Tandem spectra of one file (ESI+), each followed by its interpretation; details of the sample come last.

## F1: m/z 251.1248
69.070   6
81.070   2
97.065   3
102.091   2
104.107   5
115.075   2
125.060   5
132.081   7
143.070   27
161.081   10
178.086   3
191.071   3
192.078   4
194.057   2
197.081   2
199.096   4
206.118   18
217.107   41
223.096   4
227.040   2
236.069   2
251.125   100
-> Best ion formula, uncertain: C12H20NaO4+. This scan alone may not settle the call. tR 1.7 min.

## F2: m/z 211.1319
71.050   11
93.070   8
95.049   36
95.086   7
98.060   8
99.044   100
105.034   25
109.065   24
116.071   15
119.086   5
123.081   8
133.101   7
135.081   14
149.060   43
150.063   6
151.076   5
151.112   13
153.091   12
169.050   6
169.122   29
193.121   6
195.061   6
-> Losses from the precursor: C2H2O to 169.122, C2H4O2 to 151.112. Main product ions: 169.122 C10H17O2+, 149.060 C9H9O2+, 109.065 C7H9O+, 105.034 C7H5O+, 99.044 C5H7O2+, 95.049 C6H7O+. Ion C12H19O3+, likely [M+H]+ of C12H18O3; structure open. tR 1.7 min.

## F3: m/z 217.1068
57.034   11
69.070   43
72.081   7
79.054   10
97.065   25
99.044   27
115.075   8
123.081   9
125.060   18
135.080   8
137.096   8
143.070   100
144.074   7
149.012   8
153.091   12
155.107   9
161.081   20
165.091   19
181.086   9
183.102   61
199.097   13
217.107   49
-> Losses from the precursor: H2O to 199.097, CH2O2 + H2O to 153.091. Peaks explained: 143.070 C7H11O3+, 99.044 C5H7O2+, 69.070 C5H9+. Ion C10H17O5+, likely [M+H]+ of C10H16O5; structure open. tR 1.7 min.

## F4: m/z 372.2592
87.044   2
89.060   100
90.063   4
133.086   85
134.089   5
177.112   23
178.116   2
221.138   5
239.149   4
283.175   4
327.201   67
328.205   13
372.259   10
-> Losses from the precursor: C2H7N to 327.201. Ion C16H38NO8+, likely [M+NH4]+ of C16H34O8; structure open. Likely class: Organooxygen compounds. tR 1.7 min.
Chance of each structure for C16H34O8 [M+NH4]+: CCOCCOCCOCCOCCOCCOCCOCCO (0.30); CCC(O)COCCOCCOCCOCCOCCOCCO (0.05); none of these (0.65)

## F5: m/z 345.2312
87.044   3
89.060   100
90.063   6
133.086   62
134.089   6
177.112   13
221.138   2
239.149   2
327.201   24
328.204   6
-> Likely heptaethylene glycol, OCCOCCOCCOCCOCCOCCOCCO (C14H30O8, [M+NH4]+). Likely class: Organooxygen compounds. What was isolated is the M+1 isotope of that ion. tR 1.7 min.

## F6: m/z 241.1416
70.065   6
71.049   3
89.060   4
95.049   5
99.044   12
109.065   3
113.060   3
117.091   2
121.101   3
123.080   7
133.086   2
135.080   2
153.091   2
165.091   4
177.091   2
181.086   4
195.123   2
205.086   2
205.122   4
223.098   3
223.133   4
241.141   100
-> By mass alone: 89.060 C4H9O2+, 70.065 C4H8N+. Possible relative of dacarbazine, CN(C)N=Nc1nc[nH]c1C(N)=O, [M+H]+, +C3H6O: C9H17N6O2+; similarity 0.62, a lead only. tR 1.8 min.

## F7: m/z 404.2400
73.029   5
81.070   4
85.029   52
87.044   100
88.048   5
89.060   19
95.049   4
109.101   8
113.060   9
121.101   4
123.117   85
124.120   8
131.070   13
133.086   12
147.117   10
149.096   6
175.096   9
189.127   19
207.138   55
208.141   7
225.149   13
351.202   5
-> By mass alone: 147.117 C11H15+, 123.117 C9H15+, 109.101 C8H13+, 89.060 C4H9O2+, 87.044 C4H7O2+, 85.029 C4H5O2+. tR 1.8 min.

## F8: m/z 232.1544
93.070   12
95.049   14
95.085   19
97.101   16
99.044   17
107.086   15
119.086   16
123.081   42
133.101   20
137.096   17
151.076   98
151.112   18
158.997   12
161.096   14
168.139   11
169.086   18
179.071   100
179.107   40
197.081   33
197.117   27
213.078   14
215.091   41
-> Losses from the precursor: H2O + NH3 to 197.117, CH2O2 + H2O to 168.139. Fragments: 179.107 C11H15O2+, 151.076 C9H11O2+, 123.081 C8H11O+. Ion C11H22NO4+, likely [M+NH4]+ of C11H18O4; structure open. tR 1.8 min.

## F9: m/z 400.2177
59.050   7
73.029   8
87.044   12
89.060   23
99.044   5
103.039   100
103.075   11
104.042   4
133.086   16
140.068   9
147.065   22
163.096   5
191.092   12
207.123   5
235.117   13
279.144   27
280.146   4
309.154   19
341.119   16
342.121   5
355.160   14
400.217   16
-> Losses from the precursor: C2H7N to 355.160, C3H9NO2 to 309.154. Fragment formulas: 279.144 C12H23O7+, 103.039 C4H7O3+, 89.060 C4H9O2+. Ion C16H34NO10+, likely [M+NH4]+ of C16H30O10; structure open. tR 1.8 min.

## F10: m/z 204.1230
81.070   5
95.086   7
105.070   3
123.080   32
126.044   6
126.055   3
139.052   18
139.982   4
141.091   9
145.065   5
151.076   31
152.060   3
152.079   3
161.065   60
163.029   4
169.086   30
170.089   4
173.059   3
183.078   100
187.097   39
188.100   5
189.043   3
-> Losses from the precursor: NH3 to 187.097, H2O + NH3 to 169.086. Ion formula C9H18NO4+; adduct and structure open. This scan alone may not settle the call. Some main peaks are unassigned, so the spectrum may be mixed. tR 1.8 min.

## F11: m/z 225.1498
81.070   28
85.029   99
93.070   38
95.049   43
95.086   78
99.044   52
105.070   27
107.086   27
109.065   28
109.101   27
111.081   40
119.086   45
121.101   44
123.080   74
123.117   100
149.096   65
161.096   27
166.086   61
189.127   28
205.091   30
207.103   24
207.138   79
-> Ion C13H21O3+, likely [M+H]+ of C13H20O3; structure open. tR 1.8 min.

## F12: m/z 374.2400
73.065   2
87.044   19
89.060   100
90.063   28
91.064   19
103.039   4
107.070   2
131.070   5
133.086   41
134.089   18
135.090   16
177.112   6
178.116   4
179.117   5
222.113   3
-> By mass alone: 89.060 C4H9O2+, 87.044 C4H7O2+. tR 1.8 min.

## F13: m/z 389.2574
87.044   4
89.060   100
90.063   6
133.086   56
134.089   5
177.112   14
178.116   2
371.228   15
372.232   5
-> Likely Octaethylene glycol, OCCOCCOCCOCCOCCOCCOCCOCCO (C16H34O9, [M+NH4]+). Likely class: Organooxygen compounds. What was isolated is the M+1 isotope of that ion. tR 1.8 min.

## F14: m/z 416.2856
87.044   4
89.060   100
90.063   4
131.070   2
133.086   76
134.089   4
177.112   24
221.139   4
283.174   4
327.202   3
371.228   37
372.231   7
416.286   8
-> Losses from the precursor: C2H7N to 371.228. Fragments: 133.086 C6H13O3+, 89.060 C4H9O2+. Ion C18H42NO9+, likely [M+NH4]+ of C18H38O9; structure open. Likely class: Organooxygen compounds. tR 1.8 min.
Chance of each structure for C18H38O9 [M+NH4]+: 3,6,9,12,15,18,21,24-octaoxahexacosan-1-ol, CCOCCOCCOCCOCCOCCOCCOCCOCCO (0.41); none of these (0.59)

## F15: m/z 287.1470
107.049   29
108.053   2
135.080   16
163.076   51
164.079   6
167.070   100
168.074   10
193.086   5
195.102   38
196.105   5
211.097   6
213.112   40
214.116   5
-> Ion C14H23O6+, likely [M+H]+ of C14H22O6; structure open. tR 1.8 min.
Chance of each structure for C14H22O6 [M+H]+: COc1cc(CCCO)cc(OC)c1OC(CO)CO (0.14); none of these (0.86)

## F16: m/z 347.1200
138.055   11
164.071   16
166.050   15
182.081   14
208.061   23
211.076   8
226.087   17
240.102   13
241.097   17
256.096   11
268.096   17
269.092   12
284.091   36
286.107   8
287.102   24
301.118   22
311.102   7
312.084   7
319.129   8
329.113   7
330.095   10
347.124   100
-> Losses from the precursor: NH3 to 330.095, H2O + NH3 to 312.084. Ranked ion formulas (unconfirmed): C15H20N2NaO6+ 0.19; C12H24KN2O7+ 0.10. tR 1.8 min.

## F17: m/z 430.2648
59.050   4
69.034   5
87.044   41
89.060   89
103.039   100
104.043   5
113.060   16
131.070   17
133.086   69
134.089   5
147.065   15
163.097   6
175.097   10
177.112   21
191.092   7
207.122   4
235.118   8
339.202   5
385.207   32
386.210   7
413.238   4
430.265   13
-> Losses from the precursor: C2H7N to 385.207. Fragments: 133.086 C6H13O3+, 103.039 C4H7O3+, 89.060 C4H9O2+, 87.044 C4H7O2+. Tentatively CCOC(=O)COCCOCCOCCOCCOCCOCCOCCO (C18H36O10, [M+NH4]+). Likely class: Carboxylic acids and derivatives. tR 1.9 min.
Chance of each structure for C18H36O10 [M+NH4]+: CCOC(=O)COCCOCCOCCOCCOCCOCCOCCO (0.67); COC(=O)CCOCCOCCOCCOCCOCCOCCOCCO (0.05); none of these (0.28)

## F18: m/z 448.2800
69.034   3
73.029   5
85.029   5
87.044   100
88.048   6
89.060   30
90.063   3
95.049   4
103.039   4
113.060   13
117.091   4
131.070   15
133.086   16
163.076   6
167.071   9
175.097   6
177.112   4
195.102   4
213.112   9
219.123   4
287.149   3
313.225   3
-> By mass alone: 89.060 C4H9O2+, 87.044 C4H7O2+, 73.029 C3H5O2+. Ranked ion formulas (unconfirmed): C24H38N3O5+ 0.12; C22H43NO6P+ 0.09. tR 1.9 min.

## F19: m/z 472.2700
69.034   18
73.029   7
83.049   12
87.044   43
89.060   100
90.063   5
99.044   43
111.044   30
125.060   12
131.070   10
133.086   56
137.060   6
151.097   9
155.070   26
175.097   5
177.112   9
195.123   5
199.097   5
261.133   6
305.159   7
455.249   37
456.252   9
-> By mass alone: 89.060 C4H9O2+, 87.044 C4H7O2+, 73.029 C3H5O2+, 69.034 C4H5O+. Ranked ion formulas (unconfirmed): C27H38NO6+ 0.45. tR 1.9 min.

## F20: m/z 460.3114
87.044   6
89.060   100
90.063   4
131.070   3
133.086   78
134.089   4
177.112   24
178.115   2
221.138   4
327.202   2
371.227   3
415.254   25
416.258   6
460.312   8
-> Losses from the precursor: C2H7N to 415.254. Main product ions: 133.086 C6H13O3+, 89.060 C4H9O2+. Tentatively PEG-10EO, CCOCCOCCOCCOCCOCCOCCOCCOCCOCCO (C20H42O10, [M+NH4]+). Likely class: Organooxygen compounds. tR 1.9 min.
Chance of each structure for C20H42O10 [M+NH4]+: PEG-10EO, CCOCCOCCOCCOCCOCCOCCOCCOCCOCCO (0.55); none of these (0.45)

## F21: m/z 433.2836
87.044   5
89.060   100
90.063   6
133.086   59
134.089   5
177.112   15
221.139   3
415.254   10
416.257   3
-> Tentatively Nonaethylene glycol, OCCOCCOCCOCCOCCOCCOCCOCCOCCO (C18H38O10, [M+NH4]+). What was isolated is the M+1 isotope of that ion. tR 1.9 min.

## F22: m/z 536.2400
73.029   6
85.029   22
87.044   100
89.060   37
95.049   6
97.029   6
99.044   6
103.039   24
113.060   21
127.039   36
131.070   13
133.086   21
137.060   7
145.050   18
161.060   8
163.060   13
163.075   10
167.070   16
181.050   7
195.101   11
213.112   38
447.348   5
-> By mass alone: 103.039 C4H7O3+, 89.060 C4H9O2+, 87.044 C4H7O2+, 85.029 C4H5O2+, 73.029 C3H5O2+. Ranked ion formulas (unconfirmed): C27H39NO8P+ 0.13. tR 1.9 min.

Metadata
Species: Homo sapiens
Acquired on: Q Exactive
Sample: material: feces; extract: ethanol-water (9:1); time: day 4; method: C18 reverse phase, positive ESI, Q Exactive
